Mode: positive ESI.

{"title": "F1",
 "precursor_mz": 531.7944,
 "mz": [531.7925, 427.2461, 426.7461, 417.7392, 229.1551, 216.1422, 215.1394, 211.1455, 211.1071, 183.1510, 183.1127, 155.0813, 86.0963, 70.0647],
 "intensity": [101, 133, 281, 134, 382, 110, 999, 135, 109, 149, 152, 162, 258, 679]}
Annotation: By mass alone: 86.0963 C5H12N+, 70.0647 C4H8N+. Possible markers: 86.0963 (leucine or isoleucine immonium), 70.0647 (proline immonium). No confident formula. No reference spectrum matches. Observed at 6.5 min.

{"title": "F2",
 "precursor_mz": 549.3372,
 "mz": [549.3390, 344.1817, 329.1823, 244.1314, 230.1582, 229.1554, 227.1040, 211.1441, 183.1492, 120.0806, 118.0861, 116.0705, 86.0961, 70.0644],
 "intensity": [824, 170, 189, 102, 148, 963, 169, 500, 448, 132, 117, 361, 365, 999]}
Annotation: By mass alone: 118.0861 C5H12NO2+, 116.0705 C5H10NO2+, 86.0961 C5H12N+, 70.0644 C4H8N+. Possible markers: 86.0961 (leucine or isoleucine immonium), 70.0644 (proline immonium). No confident formula. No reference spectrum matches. Observed at 6.5 min.

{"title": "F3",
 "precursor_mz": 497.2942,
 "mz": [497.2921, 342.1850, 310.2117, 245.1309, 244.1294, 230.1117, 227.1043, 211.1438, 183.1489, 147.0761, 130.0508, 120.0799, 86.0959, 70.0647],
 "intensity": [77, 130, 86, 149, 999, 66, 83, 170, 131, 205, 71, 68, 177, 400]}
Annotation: By mass alone: 86.0959 C5H12N+, 70.0647 C4H8N+. Possible markers: 86.0959 (leucine or isoleucine immonium), 70.0647 (proline immonium). No confident formula. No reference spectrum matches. Observed at 6.4 min.

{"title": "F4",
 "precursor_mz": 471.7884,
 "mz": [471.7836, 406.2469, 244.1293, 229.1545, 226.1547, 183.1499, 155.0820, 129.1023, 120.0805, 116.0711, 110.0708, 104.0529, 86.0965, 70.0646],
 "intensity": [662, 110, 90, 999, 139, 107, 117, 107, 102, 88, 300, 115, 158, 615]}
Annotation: By mass alone: 116.0711 C5H10NO2+, 86.0965 C5H12N+, 70.0646 C4H8N+. Possible markers: 86.0965 (leucine or isoleucine immonium), 70.0646 (proline immonium). No confident formula. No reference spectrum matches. Observed at 6.5 min.

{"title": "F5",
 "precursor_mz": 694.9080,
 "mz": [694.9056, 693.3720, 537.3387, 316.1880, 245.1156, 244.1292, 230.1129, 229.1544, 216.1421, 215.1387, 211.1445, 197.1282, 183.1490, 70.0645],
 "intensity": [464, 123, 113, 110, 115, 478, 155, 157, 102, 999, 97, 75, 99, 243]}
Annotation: By mass alone: 70.0645 C4H8N+. Possible markers: 70.0645 (proline immonium). No confident formula. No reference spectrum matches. Observed at 6.5 min.

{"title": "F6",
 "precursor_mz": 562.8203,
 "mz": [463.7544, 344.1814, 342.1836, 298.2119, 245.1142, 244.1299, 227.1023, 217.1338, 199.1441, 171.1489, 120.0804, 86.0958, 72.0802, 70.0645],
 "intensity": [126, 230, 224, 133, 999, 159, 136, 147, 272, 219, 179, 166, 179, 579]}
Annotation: By mass alone: 86.0958 C5H12N+, 72.0802 C4H10N+, 70.0645 C4H8N+. Possible markers: 86.0958 (leucine or isoleucine immonium), 70.0645 (proline immonium). No confident formula. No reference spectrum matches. Observed at 6.4 min.

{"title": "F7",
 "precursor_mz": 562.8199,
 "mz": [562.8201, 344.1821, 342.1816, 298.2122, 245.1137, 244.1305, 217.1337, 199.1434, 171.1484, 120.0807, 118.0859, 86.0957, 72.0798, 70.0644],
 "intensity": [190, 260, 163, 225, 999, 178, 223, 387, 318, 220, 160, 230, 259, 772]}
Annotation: By mass alone: 118.0859 C5H12NO2+, 86.0957 C5H12N+, 72.0798 C4H10N+, 70.0644 C4H8N+. Possible markers: 86.0957 (leucine or isoleucine immonium), 70.0644 (proline immonium). No confident formula. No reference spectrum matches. Observed at 6.5 min.

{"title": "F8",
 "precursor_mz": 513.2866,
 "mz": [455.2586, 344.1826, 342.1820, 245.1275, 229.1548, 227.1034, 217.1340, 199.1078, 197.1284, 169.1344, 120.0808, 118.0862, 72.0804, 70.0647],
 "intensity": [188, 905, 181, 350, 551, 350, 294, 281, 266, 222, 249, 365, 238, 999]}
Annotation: Best ion formula, uncertain: C26H37N6O5+. This spectrum alone may not be enough to confirm it. Observed at 6.5 min.
Chance of each structure for C26H36N6O5 [M+H]+: Angiotensin I/II (5-8), CCC(C)C(N)C(=O)NC(Cc1cnc[nH]1)C(=O)N1CCCC1C(=O)NC(Cc1ccccc1)C(=O)O: 0.29; CC(C)CC(N)C(=O)NC(Cc1cnc[nH]1)C(=O)N1CCCC1C(=O)NC(Cc1ccccc1)C(=O)O (in silico): 0.03; not listed: 0.68
Annotated peaks: 70.0647 = C4H8N+; 72.0804 = C4H10N+; 118.0862 = C5H12NO2+; 169.1344 = C9H17N2O+; 197.1284 = C10H17N2O2+; 199.1078 = C9H15N2O3+; 217.1340 = C13H17N2O+; 229.1548 = C11H21N2O3+; 245.1275 = C14H17N2O2+; 344.1826 = C20H26NO4+

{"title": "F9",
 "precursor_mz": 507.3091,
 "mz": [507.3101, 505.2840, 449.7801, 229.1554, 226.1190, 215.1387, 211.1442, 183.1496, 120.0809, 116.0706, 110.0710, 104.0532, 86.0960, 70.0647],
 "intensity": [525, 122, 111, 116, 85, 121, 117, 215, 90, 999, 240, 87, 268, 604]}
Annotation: By mass alone: 116.0706 C5H10NO2+, 86.0960 C5H12N+, 70.0647 C4H8N+. Possible markers: 86.0960 (leucine or isoleucine immonium), 70.0647 (proline immonium). No confident formula. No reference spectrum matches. Observed at 6.4 min.

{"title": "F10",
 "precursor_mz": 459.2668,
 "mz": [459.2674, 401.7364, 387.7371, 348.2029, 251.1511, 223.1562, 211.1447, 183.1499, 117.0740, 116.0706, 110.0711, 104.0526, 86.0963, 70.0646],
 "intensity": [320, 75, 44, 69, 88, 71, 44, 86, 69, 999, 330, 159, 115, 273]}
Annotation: By mass alone: 116.0706 C5H10NO2+, 86.0963 C5H12N+, 70.0646 C4H8N+. Possible markers: 70.0646 (proline immonium). Tentative formulas, best first: C26H39N2O3S+, score 0.12. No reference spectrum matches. Observed at 6.4 min.

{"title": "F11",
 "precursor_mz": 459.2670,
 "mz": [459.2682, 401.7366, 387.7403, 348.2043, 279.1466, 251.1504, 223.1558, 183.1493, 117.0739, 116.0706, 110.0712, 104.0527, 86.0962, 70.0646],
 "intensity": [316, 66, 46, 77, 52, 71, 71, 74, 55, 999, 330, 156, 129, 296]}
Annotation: By mass alone: 116.0706 C5H10NO2+, 86.0962 C5H12N+, 70.0646 C4H8N+. Possible markers: 70.0646 (proline immonium). Tentative formulas, best first: C26H39N2O3S+, score 0.09. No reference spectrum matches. Observed at 6.4 min.

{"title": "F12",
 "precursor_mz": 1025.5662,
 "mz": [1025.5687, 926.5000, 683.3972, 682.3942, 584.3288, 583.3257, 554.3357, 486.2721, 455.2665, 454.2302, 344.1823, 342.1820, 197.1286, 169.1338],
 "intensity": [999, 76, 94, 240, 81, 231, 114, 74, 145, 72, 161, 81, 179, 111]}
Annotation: Best ion formula, uncertain: C50H77N10O13+. Observed at 6.3 min.
Annotated peaks: 169.1338 = C9H17N2O+; 197.1286 = C10H17N2O2+; 1025.5687 = C50H77N10O13+ precursor

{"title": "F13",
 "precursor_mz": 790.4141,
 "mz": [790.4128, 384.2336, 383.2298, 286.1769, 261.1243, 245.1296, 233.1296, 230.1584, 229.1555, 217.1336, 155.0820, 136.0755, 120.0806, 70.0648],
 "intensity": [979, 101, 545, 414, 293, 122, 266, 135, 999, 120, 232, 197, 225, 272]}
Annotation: Likely CCC(C)C(NC(=O)C1CCCN1C(=O)CNC(=O)C1CCCN1C(=O)C(Cc1ccccc1)NC(=O)C1CCCN1C(=O)C(N)Cc1ccc(O)cc1)C(=O)O or a close isomer (C41H55N7O9, [M+H]+). Observed at 6.4 min.
Chance of each structure for C41H55N7O9 [M+H]+: CCC(C)C(NC(=O)C1CCCN1C(=O)CNC(=O)C1CCCN1C(=O)C(Cc1ccccc1)NC(=O)C1CCCN1C(=O)C(N)Cc1ccc(O)cc1)C(=O)O: 0.73; not listed: 0.27
Annotated peaks: 70.0648 = C4H8N+; 136.0755 = C8H10NO+; 155.0820 = C7H11N2O2+; 217.1336 = C13H17N2O+; 229.1555 = C11H21N2O3+; 790.4128 = C41H56N7O9+ precursor

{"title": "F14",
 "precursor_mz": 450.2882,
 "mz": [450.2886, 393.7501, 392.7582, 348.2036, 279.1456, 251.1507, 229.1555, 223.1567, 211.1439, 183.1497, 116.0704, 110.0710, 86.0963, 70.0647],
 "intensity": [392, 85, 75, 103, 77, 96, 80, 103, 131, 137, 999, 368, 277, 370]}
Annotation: By mass alone: 116.0704 C5H10NO2+, 86.0963 C5H12N+, 70.0647 C4H8N+. Possible markers: 86.0963 (leucine or isoleucine immonium), 70.0647 (proline immonium). No confident formula. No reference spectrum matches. Observed at 6.4 min.

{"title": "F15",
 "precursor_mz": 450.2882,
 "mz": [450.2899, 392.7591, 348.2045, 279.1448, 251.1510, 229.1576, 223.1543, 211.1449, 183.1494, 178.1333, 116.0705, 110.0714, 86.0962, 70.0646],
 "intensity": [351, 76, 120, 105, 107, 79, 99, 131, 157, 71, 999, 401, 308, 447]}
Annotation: By mass alone: 116.0705 C5H10NO2+, 86.0962 C5H12N+, 70.0646 C4H8N+. Possible markers: 86.0962 (leucine or isoleucine immonium), 70.0646 (proline immonium). No confident formula. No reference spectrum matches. Observed at 6.4 min.

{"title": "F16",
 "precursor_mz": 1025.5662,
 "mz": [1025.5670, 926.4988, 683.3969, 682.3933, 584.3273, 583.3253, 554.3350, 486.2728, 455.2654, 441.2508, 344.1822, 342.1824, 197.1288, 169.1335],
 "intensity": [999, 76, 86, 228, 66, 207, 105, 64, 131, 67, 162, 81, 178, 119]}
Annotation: Best ion formula, uncertain: C50H77N10O13+. Observed at 6.4 min.
Annotated peaks: 169.1335 = C9H17N2O+; 197.1288 = C10H17N2O2+; 926.4988 = C45H68N9O12+ (loss of C5H9NO); 1025.5670 = C50H77N10O13+ precursor

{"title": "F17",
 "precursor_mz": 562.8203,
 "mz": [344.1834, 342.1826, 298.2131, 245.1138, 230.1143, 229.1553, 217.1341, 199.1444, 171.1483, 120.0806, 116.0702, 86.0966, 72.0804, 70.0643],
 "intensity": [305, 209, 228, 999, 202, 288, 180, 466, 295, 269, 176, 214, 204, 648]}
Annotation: By mass alone: 116.0702 C5H10NO2+, 86.0966 C5H12N+, 72.0804 C4H10N+, 70.0643 C4H8N+. Possible markers: 86.0966 (leucine or isoleucine immonium), 70.0643 (proline immonium). No confident formula. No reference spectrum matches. Observed at 6.5 min.

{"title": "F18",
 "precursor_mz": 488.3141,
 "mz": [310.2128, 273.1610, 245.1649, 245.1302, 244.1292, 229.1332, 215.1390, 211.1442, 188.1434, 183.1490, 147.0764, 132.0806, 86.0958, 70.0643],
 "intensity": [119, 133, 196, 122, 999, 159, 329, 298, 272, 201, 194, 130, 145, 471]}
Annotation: By mass alone: 86.0958 C5H12N+, 70.0643 C4H8N+. Possible markers: 70.0643 (proline immonium). No confident formula. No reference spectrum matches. Observed at 6.5 min.

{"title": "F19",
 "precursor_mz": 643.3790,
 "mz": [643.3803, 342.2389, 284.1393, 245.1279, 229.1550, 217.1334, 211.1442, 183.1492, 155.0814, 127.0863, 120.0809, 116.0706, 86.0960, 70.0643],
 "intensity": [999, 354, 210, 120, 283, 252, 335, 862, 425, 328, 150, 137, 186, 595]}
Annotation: [M+H]+ of C33H50N6O7; a weak lead is CCC(C)C(NC(=O)C1CCCN1C(=O)C(Cc1ccccc1)NC(=O)C1CCCN1C(=O)CN)C(=O)NC(CC(C)C)C(=O)O or something close to it. Likely class: Polypeptides. Observed at 6.5 min.
Chance of each structure for C33H50N6O7 [M+H]+: CCC(C)C(NC(=O)C(NC(=O)C1CCCN1C(=O)C(Cc1ccccc1)NC(=O)C1CCCN1C(=O)CN)C(C)CC)C(=O)O: 0.20; CCC(C)C(NC(=O)C1CCCN1C(=O)C(Cc1ccccc1)NC(=O)C1CCCN1C(=O)CN)C(=O)NC(CC(C)C)C(=O)O: 0.08; not listed: 0.72
Annotated peaks: 70.0643 = C4H8N+; 86.0960 = C5H12N+; 116.0706 = C5H10NO2+; 127.0863 = C6H11N2O+; 155.0814 = C7H11N2O2+; 217.1334 = C13H17N2O+; 229.1550 = C11H21N2O3+; 245.1279 = C14H17N2O2+; 284.1393 = C16H18N3O2+; 643.3803 = C33H51N6O7+ precursor

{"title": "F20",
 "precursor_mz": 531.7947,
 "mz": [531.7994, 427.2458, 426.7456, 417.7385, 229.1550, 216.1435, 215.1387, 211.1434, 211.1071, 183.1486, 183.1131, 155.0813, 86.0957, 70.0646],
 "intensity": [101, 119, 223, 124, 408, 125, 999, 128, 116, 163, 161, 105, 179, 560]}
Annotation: By mass alone: 86.0957 C5H12N+, 70.0646 C4H8N+. Possible markers: 86.0957 (leucine or isoleucine immonium), 70.0646 (proline immonium). No confident formula. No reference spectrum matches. Observed at 6.5 min.

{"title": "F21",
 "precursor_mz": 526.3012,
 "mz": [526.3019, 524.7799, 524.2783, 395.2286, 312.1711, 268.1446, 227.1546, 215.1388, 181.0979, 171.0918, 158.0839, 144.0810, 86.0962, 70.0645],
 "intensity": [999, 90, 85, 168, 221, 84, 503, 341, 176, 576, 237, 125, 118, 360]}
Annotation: Best ion formula, uncertain: C28H40N5O5+. Observed at 6.4 min.
Chance of each structure for C28H39N5O5 [M+H]+: CC(C)CC1NC(C(=O)NCC(=O)N2CCCC2C(=O)NC(C(=O)O)C(C)C)Cc2c[nH]c3cccc1c23 (in silico): 0.11; not listed: 0.89
Annotated peaks: 70.0645 = C4H8N+; 86.0962 = C5H12N+; 144.0810 = C10H10N+; 171.0918 = C11H11N2+; 181.0979 = C9H13N2O2+; 215.1388 = C10H19N2O3+; 227.1546 = C15H19N2+; 268.1446 = C16H18N3O+; 312.1711 = C18H22N3O2+; 526.3019 = C28H40N5O5+ precursor

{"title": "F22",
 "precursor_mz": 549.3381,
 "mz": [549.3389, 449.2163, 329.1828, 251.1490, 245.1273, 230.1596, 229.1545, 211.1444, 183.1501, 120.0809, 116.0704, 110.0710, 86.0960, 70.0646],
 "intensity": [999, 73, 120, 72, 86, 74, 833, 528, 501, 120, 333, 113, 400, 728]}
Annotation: By mass alone: 116.0704 C5H10NO2+, 86.0960 C5H12N+, 70.0646 C4H8N+. Possible markers: 86.0960 (leucine or isoleucine immonium), 70.0646 (proline immonium). No confident formula. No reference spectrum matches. Observed at 6.5 min.

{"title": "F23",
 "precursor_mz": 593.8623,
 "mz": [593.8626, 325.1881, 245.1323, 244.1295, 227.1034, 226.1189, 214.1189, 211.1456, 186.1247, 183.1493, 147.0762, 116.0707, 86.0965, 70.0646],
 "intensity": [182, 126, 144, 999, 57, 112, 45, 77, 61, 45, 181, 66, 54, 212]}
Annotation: By mass alone: 116.0707 C5H10NO2+, 86.0965 C5H12N+, 70.0646 C4H8N+. Possible markers: 70.0646 (proline immonium). No confident formula. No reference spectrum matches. Observed at 6.4 min.

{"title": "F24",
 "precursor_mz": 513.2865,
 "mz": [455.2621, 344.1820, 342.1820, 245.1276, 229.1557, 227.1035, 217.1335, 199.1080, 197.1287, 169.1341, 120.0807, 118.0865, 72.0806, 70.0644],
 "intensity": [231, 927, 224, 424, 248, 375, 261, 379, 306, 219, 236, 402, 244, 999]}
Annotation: Best ion formula, uncertain: C26H37N6O5+. This spectrum alone may not be enough to confirm it. Observed at 6.4 min.
Chance of each structure for C26H36N6O5 [M+H]+: Angiotensin I/II (5-8), CCC(C)C(N)C(=O)NC(Cc1cnc[nH]1)C(=O)N1CCCC1C(=O)NC(Cc1ccccc1)C(=O)O: 0.29; CC(C)CC(N)C(=O)NC(Cc1cnc[nH]1)C(=O)N1CCCC1C(=O)NC(Cc1ccccc1)C(=O)O (in silico): 0.03; not listed: 0.68
Annotated peaks: 70.0644 = C4H8N+; 72.0806 = C4H10N+; 118.0865 = C5H12NO2+; 169.1341 = C9H17N2O+; 197.1287 = C10H17N2O2+; 199.1080 = C9H15N2O3+; 217.1335 = C13H17N2O+; 245.1276 = C14H17N2O2+; 344.1820 = C20H26NO4+; 455.2621 = C25H35N4O4+ (loss of CH2N2O)

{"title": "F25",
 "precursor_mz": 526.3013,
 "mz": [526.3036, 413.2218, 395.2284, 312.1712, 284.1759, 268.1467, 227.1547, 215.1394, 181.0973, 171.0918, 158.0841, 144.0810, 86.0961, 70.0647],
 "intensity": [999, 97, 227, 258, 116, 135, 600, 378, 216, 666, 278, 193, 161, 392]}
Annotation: Best ion formula, uncertain: C28H40N5O5+. Observed at 6.5 min.
Chance of each structure for C28H39N5O5 [M+H]+: CC(C)CC1NC(C(=O)NCC(=O)N2CCCC2C(=O)NC(C(=O)O)C(C)C)Cc2c[nH]c3cccc1c23 (in silico): 0.11; not listed: 0.89
Annotated peaks: 70.0647 = C4H8N+; 86.0961 = C5H12N+; 144.0810 = C10H10N+; 171.0918 = C11H11N2+; 181.0973 = C9H13N2O2+; 215.1394 = C10H19N2O3+; 227.1547 = C15H19N2+; 268.1467 = C16H18N3O+; 284.1759 = C17H22N3O+; 312.1712 = C18H22N3O2+; 526.3036 = C28H40N5O5+ precursor

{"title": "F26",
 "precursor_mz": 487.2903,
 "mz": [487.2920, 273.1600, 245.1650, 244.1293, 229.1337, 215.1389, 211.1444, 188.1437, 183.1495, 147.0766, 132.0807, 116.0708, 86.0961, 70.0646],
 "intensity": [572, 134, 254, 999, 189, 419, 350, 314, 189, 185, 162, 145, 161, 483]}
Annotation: Likely formula C26H38N4O5 ([M+H]+, ion C26H39N4O5+). A better scan would help confirm this. Observed at 6.5 min.
Annotated peaks: 70.0646 = C4H8N+; 86.0961 = C5H12N+; 116.0708 = C5H10NO2+; 132.0807 = C9H10N+; 147.0766 = C5H11N2O3+; 188.1437 = C13H18N+; 215.1389 = C10H19N2O3+; 229.1337 = C14H17N2O+; 244.1293 = C10H18N3O4+; 245.1650 = C15H21N2O+; 273.1600 = C16H21N2O2+; 487.2920 = C26H39N4O5+ precursor

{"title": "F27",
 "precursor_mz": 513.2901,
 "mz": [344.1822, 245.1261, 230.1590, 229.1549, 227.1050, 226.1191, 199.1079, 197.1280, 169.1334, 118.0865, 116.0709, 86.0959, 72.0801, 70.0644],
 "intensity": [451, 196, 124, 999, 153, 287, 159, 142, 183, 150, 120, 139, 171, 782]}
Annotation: By mass alone: 118.0865 C5H12NO2+, 116.0709 C5H10NO2+, 86.0959 C5H12N+, 72.0801 C4H10N+, 70.0644 C4H8N+. Possible markers: 70.0644 (proline immonium). No confident formula. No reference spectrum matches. Observed at 6.5 min.

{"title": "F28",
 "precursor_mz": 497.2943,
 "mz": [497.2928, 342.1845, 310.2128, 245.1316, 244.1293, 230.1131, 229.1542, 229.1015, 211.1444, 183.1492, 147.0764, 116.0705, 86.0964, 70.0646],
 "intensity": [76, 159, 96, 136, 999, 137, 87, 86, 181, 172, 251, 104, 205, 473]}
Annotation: By mass alone: 116.0705 C5H10NO2+, 86.0964 C5H12N+, 70.0646 C4H8N+. Possible markers: 86.0964 (leucine or isoleucine immonium), 70.0646 (proline immonium). No confident formula. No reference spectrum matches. Observed at 6.4 min.

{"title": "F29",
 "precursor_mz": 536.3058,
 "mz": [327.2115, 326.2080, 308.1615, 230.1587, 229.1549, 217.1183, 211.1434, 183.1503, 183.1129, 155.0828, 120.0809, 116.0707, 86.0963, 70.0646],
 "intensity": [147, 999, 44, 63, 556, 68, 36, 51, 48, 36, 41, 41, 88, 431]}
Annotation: Best ion formula, uncertain: C26H42N5O7+. Observed at 6.4 min.
Annotated peaks: 70.0646 = C4H8N+; 86.0963 = C5H12N+; 116.0707 = C5H10NO2+; 183.1129 = C9H15N2O2+; 217.1183 = C9H17N2O4+; 229.1549 = C11H21N2O3+; 308.1615 = C15H22N3O4+

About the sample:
Organism or sample type: Burkholderia
Instrument: impact
Extract: solid-phase extraction
Medium: LB
Strain: Burkholderia multivorans ATCC 17616
Time: 24 h
Data set: Burkholderia trimethoprim LB
